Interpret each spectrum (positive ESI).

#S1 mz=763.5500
# 50-100%
355.2637 [C24H35O2+]
# 0-15%
373.2746 [C24H37O3+],356.2668,213.1642 [C16H21+],337.2523 [C24H33O+],159.1168 [C12H15+],245.1534 [C16H21O2+],199.1483 [C15H19+],107.0854 [C8H11+],145.1014 [C11H13+],319.2400,147.1171,259.1701,133.1016
Tentative composition C48H75O7+. Another ion of the same compound would help confirm this. Estimated probability 0.55. RT 4.9 min.

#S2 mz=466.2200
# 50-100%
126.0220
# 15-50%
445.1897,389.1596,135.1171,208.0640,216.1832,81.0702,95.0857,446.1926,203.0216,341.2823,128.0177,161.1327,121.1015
Fragments with one fitting formula: 161.1327 C12H17+, 135.1171 C10H15+, 121.1015 C9H13+, 95.0857 C7H11+, 81.0702 C6H9+. Formula: undetermined. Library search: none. RT 5.4 min.

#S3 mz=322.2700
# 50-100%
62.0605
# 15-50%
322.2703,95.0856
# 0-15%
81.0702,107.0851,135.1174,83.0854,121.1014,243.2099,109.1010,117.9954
Fragments with one fitting formula: 107.0851 C8H11+, 95.0856 C7H11+, 81.0702 C6H9+, 62.0605 C2H8NO+. Formula: undetermined. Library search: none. RT 5.5 min.

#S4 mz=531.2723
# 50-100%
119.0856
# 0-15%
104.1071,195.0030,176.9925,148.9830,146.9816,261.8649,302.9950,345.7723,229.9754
Fragments with one fitting formula: 119.0856 C9H11+, 104.1071 C5H14NO+. Formula: undetermined. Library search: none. RT 7.9 min.

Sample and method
Organism: Mus musculus
Instrument: Q Exactive
Preparation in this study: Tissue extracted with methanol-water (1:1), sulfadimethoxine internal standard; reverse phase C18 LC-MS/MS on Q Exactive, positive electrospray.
Extract: methanol-water (1:1)
Method: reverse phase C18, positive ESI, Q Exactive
Material: ileum
Project: ABX 3D Mouse Plates 1-16
